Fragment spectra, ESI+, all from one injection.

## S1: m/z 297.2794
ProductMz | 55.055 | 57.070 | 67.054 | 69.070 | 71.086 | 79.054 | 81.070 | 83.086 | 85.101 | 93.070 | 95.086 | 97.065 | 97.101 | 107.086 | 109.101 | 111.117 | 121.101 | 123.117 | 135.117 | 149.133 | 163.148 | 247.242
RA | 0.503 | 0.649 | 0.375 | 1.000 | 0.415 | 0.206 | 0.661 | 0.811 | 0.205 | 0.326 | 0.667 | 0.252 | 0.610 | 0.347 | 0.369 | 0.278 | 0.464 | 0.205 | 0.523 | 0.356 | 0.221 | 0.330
ion | C4H7+ | C4H9+ | C5H7+ | C5H9+ | C5H11+ | C6H7+ | C6H9+ | C6H11+ | C6H13+ | C7H9+ | C7H11+ | C6H9O+ | C7H13+ | C8H11+ | C8H13+ | C8H15+ | C9H13+ | C9H15+ | C10H15+ | C11H17+ | C12H19+ | C18H31+ loss of CH6O2
Call: A weak lead: FA 18:1 methyl ester, C19H36O2, [M+H]+. Estimated probability 0.65. Retention 498 s.

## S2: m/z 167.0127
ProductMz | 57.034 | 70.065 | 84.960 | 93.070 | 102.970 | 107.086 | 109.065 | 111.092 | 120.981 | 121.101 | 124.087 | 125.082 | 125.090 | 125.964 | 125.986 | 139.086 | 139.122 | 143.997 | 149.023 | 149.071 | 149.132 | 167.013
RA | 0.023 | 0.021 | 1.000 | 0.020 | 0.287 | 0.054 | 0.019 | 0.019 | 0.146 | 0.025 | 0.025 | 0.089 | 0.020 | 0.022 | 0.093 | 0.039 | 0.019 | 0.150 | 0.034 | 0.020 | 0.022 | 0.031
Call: Reads as inorganic or metal-containing ion. Estimated probability 0.80. Retention 519 s.

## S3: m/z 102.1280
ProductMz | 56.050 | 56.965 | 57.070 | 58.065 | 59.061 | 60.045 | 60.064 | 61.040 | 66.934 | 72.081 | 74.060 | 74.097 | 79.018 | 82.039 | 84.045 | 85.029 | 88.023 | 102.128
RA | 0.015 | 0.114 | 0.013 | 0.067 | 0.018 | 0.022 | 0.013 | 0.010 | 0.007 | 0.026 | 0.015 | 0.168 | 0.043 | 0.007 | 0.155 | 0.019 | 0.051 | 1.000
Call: [M+H]+ of C6H15N, probably Triethylamine, CCN(CC)CC. Retention 493 s.

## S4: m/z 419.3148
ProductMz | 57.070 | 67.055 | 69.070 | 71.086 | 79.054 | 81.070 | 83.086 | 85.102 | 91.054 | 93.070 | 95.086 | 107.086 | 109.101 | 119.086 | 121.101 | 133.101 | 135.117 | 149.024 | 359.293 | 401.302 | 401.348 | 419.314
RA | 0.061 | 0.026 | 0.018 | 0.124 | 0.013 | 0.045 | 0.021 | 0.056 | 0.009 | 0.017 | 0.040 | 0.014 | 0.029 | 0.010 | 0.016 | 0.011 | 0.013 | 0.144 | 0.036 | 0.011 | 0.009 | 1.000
ion | C4H9+ | C5H7+ | C5H9+ | C5H11+ | C6H7+ | C6H9+ | C6H11+ | C6H13+ | C7H7+ | C7H9+ | C7H11+ | C8H11+ | C8H13+ | C9H11+ | C9H13+ | C10H13+ | C10H15+ | C8H5O3+ | C24H39O2+ loss of C2H4O2 | - | - | C26H43O4+ (precursor)
Call: Ion formula probably C26H43O4+. Likely class: Benzene and substituted derivatives. A better scan would help confirm this. Estimated probability 0.84. Retention 492 s.

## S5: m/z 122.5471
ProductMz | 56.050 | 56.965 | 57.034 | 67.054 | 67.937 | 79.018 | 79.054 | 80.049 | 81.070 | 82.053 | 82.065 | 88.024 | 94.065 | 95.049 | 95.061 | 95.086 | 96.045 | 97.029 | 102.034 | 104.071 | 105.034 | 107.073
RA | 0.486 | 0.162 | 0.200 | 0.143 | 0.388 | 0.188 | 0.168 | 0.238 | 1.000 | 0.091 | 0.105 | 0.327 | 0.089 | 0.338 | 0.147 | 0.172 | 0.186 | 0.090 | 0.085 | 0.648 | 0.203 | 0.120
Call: Not annotated. Retention 506 s.

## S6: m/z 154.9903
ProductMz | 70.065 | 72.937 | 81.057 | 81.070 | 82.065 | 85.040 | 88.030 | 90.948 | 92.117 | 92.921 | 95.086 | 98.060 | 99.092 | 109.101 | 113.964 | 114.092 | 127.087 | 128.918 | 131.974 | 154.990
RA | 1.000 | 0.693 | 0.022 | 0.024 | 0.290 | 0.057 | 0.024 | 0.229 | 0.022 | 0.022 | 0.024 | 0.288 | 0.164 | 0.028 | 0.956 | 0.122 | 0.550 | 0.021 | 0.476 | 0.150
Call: Likely iron adduct ion: FeC4H7N2O+. Estimated probability 0.95. Retention 499 s.

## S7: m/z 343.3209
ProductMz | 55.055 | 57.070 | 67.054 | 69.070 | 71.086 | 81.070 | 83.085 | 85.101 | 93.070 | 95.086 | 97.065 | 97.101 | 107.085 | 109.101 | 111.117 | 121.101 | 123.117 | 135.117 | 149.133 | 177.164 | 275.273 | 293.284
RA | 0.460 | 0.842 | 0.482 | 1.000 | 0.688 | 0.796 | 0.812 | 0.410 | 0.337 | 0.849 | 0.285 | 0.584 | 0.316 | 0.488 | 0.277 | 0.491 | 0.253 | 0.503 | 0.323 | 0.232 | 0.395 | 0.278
ion | C4H7+ | C4H9+ | C5H7+ | C5H9+ | C5H11+ | C6H9+ | C6H11+ | C6H13+ | C7H9+ | C7H11+ | C6H9O+ | C7H13+ | C8H11+ | C8H13+ | C8H15+ | C9H13+ | C9H15+ | C10H15+ | C11H17+ | C13H21+ | C20H35+ loss of CH8O3 | C20H37O+ loss of CH6O2
Call: C21H43O3+; most likely C21H42O3 as [M+H]+. No structure assigned. Likely class: Fatty Acyls. Estimated probability 0.99. Retention 532 s.
Structure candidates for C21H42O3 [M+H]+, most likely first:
- methyl 14-hydroxyicosanoate, CCCCCCC(O)CCCCCCCCCCCCC(=O)OC, p=0.10
- methyl 11-hydroxyicosanoate, CCCCCCCCCC(O)CCCCCCCCCC(=O)OC, p=0.07
- methyl 15-hydroxyicosanoate, CCCCCC(O)CCCCCCCCCCCCCC(=O)OC, p=0.05
- methyl 12-hydroxyicosanoate, CCCCCCCCC(O)CCCCCCCCCCC(=O)OC, p=0.04
- Methyl 20-hydroxyeicosanoate, COC(=O)CCCCCCCCCCCCCCCCCCCO, p=0.04
- none of these, p=0.70

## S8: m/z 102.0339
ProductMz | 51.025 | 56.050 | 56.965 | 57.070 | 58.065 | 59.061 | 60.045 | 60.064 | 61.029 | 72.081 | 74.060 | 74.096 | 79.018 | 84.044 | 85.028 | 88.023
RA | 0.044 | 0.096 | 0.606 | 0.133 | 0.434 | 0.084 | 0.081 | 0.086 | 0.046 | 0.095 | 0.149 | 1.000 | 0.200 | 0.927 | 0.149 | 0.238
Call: Not annotated. Retention 510 s.

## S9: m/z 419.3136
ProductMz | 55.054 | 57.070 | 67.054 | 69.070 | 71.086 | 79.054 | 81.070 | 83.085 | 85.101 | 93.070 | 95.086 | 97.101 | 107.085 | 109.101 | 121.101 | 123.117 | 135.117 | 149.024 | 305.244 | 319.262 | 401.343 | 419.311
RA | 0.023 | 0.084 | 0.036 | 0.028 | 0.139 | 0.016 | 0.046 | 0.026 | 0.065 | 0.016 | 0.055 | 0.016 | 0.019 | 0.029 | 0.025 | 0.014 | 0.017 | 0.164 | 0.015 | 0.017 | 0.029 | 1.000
ion | C4H7+ | C4H9+ | C5H7+ | C5H9+ | C5H11+ | C6H7+ | C6H9+ | C6H11+ | C6H13+ | C7H9+ | C7H11+ | C7H13+ | C8H11+ | C8H13+ | C9H13+ | C9H15+ | C10H15+ | - | C18H34NaO2+ | C19H36NaO2+ | - | C24H44NaO4+ (precursor)
Call: C24H44NaO4+; most likely C24H44O4 as [M+Na]+. No structure assigned. Estimated probability 0.91. Retention 513 s.
Structure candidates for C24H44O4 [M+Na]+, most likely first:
- diethyl (Z)-icos-10-enedioate, CCOC(=O)CCCCCCCCC=CCCCCCCCCC(=O)OCC, p=0.05
- [(E)-20-acetyloxyicos-11-enyl] acetate, CC(=O)OCCCCCCCCC=CCCCCCCCCCCOC(C)=O, p=0.05
- none of these, p=0.90

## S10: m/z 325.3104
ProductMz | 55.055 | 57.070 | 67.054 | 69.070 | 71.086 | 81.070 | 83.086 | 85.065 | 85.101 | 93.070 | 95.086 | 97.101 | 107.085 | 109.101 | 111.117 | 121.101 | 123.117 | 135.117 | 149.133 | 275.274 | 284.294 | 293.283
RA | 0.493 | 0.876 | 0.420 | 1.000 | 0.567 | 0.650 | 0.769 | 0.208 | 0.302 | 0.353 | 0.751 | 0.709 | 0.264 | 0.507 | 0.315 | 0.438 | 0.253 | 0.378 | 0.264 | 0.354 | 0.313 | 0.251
ion | C4H7+ | C4H9+ | C5H7+ | C5H9+ | C5H11+ | C6H9+ | C6H11+ | C5H9O+ | C6H13+ | C7H9+ | C7H11+ | C7H13+ | C8H11+ | C8H13+ | C8H15+ | C9H13+ | C9H15+ | C10H15+ | C11H17+ | C20H35+ loss of CH6O2 | - | C20H37O+ loss of CH4O
Call: Likely the lipid FA 21:1 (C21H40O2, [M+H]+). Estimated probability 0.81. Retention 529 s.

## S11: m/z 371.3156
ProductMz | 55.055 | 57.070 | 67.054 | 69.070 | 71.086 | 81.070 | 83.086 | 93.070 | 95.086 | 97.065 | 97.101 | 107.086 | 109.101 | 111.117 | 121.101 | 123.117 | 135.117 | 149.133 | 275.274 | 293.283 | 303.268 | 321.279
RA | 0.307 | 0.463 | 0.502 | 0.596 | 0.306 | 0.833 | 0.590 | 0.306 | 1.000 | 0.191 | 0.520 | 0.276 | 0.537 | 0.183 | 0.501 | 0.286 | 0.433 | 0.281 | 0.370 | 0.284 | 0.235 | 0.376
ion | C4H7+ | C4H9+ | C5H7+ | C5H9+ | C5H11+ | C6H9+ | C6H11+ | C7H9+ | C7H11+ | C6H9O+ | C7H13+ | C8H11+ | C8H13+ | C8H15+ | C9H13+ | C9H15+ | C10H15+ | C11H17+ | C20H35+ loss of C2H8O4 | C20H37O+ loss of C2H6O3 | C21H35O+ loss of CH8O3 | C21H37O2+ loss of CH6O2
Call: Tentatively Docosanedioate, O=C(O)CCCCCCCCCCCCCCCCCCCCC(=O)O or a related isomer (C22H42O4, [M+H]+). Likely class: Fatty Acyls. Estimated probability 0.54. Retention 524 s.
Structure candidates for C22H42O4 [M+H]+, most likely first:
- Docosanedioate, O=C(O)CCCCCCCCCCCCCCCCCCCCC(=O)O, p=0.54
- none of these, p=0.46

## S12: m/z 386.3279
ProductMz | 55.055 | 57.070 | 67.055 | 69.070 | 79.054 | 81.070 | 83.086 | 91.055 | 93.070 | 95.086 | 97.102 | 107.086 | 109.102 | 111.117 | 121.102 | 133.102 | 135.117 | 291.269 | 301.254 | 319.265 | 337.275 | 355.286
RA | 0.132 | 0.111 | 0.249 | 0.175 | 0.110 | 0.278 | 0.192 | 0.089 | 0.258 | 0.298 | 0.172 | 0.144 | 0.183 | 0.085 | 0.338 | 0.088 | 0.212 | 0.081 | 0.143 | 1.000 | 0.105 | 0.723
ion | C4H7+ | C4H9+ | C5H7+ | C5H9+ | C6H7+ | C6H9+ | C6H11+ | C7H7+ | C7H9+ | C7H11+ | C7H13+ | C8H11+ | C8H13+ | C8H15+ | C9H13+ | C10H13+ | C10H15+ | C20H35O+ loss of C2H9NO3 | - | - | - | -
Call: Composition C22H44NO4+; not identified further. Estimated probability 1.00. Retention 504 s.

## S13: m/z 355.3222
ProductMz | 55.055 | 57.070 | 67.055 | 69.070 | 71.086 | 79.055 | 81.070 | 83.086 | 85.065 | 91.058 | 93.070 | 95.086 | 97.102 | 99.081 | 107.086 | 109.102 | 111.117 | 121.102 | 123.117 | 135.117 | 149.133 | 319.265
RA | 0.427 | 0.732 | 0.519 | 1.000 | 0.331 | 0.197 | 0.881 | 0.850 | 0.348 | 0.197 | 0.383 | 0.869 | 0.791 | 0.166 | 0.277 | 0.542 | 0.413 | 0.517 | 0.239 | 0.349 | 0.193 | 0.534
ion | C4H7+ | C4H9+ | C5H7+ | C5H9+ | C5H11+ | C6H7+ | C6H9+ | C6H11+ | C5H9O+ | - | C7H9+ | C7H11+ | C7H13+ | C6H11O+ | C8H11+ | C8H13+ | C8H15+ | C9H13+ | C9H15+ | C10H15+ | C11H17+ | -
Call: C22H43O3+; most likely C22H42O3 as [M+H]+. No structure assigned. Estimated probability 0.88. Retention 503 s.

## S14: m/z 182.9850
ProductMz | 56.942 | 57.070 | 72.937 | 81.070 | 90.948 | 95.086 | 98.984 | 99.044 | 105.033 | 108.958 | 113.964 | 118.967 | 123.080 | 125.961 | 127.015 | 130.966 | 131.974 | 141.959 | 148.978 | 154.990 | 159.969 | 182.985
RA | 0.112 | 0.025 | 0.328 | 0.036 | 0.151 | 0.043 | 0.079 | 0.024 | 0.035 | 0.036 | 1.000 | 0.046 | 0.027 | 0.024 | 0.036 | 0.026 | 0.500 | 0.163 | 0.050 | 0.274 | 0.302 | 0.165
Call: Reads as inorganic or metal-containing ion. Estimated probability 0.80. Retention 518 s.

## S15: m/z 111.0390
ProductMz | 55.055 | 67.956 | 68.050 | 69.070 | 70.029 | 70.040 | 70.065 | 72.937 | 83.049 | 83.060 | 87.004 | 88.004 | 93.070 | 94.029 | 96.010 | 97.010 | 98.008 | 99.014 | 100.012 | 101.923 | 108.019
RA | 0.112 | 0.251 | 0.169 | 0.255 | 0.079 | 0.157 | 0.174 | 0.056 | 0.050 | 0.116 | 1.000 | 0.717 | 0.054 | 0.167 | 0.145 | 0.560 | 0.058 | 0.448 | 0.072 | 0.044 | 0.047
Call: Not annotated. Retention 531 s.

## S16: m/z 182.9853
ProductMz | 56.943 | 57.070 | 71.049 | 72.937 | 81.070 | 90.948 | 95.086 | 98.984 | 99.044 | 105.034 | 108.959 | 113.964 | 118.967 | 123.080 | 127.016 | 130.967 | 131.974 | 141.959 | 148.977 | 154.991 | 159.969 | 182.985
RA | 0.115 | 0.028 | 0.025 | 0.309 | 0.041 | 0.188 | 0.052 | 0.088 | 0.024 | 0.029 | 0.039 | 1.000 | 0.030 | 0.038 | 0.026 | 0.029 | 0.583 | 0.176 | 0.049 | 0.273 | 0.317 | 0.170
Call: Reads as inorganic or metal-containing ion. Estimated probability 0.80. Retention 495 s.

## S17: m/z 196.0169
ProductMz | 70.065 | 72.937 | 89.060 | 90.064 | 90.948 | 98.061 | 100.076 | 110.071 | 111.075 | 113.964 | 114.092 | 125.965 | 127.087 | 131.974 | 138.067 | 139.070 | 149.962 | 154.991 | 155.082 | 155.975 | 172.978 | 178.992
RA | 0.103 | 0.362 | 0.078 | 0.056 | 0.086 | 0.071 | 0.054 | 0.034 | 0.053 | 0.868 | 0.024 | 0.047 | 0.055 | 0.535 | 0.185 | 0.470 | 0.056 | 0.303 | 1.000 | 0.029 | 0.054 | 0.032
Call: Likely iron adduct ion: FeC6H10N3O+. Estimated probability 0.91. Retention 494 s.

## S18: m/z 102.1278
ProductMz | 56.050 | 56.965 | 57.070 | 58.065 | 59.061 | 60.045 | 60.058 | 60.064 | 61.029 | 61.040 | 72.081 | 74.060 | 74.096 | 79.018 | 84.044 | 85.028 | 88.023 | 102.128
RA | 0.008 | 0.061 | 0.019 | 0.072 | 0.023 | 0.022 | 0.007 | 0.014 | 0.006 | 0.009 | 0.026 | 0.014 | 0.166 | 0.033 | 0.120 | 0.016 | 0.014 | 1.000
ion | - | - | C4H9+ loss of C2H7N | C3H8N+ loss of C3H8 | - | - | - | - | - | - | C4H10N+ loss of C2H6 | - | C4H12N+ loss of C2H4 | - | - | - | - | C6H16N+ (precursor)
Call: [M+H]+ of C6H15N, probably Triethylamine, CCN(CC)CC. Likely class: Organonitrogen compounds. Estimated probability 0.80. Retention 518 s.
Structure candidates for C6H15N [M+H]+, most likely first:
- Triethylamine, CCN(CC)CC, p=0.80
- none of these, p=0.20

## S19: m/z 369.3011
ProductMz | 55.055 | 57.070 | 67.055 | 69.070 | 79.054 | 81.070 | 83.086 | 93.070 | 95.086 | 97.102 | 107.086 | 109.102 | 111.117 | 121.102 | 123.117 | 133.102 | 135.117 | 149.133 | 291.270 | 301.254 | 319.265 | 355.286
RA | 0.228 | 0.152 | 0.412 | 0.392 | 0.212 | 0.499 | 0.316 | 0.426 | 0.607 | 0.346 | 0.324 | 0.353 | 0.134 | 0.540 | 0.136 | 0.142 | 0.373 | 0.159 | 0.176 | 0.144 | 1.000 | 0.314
ion | C4H7+ | C4H9+ | C5H7+ | C5H9+ | C6H7+ | C6H9+ | C6H11+ | C7H9+ | C7H11+ | C7H13+ | C8H11+ | C8H13+ | C8H15+ | C9H13+ | C9H15+ | C10H13+ | C10H15+ | C11H17+ | - | C21H33O+ loss of CH8O3 | - | C21H39O4+ loss of CH2
Call: C22H41O4+; most likely C22H40O4 as [M+H]+. No structure assigned. Likely class: Fatty Acyls. Estimated probability 0.86. Retention 502 s.

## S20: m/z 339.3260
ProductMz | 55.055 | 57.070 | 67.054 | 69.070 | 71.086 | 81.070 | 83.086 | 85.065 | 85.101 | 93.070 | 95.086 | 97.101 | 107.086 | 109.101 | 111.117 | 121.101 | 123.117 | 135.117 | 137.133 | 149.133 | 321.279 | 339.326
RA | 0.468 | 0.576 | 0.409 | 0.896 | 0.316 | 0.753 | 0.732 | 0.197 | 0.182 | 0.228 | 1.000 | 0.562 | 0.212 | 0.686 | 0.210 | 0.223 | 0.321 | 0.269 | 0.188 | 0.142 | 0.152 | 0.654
ion | C4H7+ | C4H9+ | C5H7+ | C5H9+ | C5H11+ | C6H9+ | C6H11+ | C5H9O+ | C6H13+ | C7H9+ | C7H11+ | C7H13+ | C8H11+ | C8H13+ | C8H15+ | C9H13+ | C9H15+ | C10H15+ | C10H17+ | C11H17+ | - | C22H43O2+ (precursor)
Call: Tentatively 8-hydroxydocosanoic acid, CCCCCCCCCCCCCCC(O)CCCCCCC(=O)O or a related isomer (C22H44O3, [M+H-H2O]+). Likely class: Fatty Acyls. Estimated probability 0.51. Retention 523 s.

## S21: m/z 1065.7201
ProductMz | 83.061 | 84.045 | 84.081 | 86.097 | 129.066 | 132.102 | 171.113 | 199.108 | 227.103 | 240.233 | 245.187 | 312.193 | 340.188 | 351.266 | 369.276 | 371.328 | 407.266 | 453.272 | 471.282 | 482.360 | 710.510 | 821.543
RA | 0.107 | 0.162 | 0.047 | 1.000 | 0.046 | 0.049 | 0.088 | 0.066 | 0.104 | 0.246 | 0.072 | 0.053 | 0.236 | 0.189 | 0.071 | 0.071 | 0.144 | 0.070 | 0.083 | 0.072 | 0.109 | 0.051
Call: Small ions: 171.113 C8H15N2O2+, 86.097 C5H12N+, 84.045 C4H6NO+, 83.061 C4H7N2+. Retention 490 s.

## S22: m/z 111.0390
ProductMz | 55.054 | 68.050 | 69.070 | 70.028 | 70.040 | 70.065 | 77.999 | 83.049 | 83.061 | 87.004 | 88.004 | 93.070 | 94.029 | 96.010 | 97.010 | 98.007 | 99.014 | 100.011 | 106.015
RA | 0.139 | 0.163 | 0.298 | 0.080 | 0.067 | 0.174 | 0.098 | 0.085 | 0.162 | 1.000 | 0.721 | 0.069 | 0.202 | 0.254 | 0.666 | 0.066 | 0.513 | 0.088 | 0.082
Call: No annotation. Retention 508 s.

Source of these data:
Source: Bacillus licheniformis
Instrument: Q Exactive Plus
Preparation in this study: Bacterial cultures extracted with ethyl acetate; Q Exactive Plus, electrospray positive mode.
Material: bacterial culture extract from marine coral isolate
Extract: ethyl acetate
Method: Q Exactive Plus, positive ESI
Title: 18 Bacterial Strains 03092020
Tags: marine, bacteria
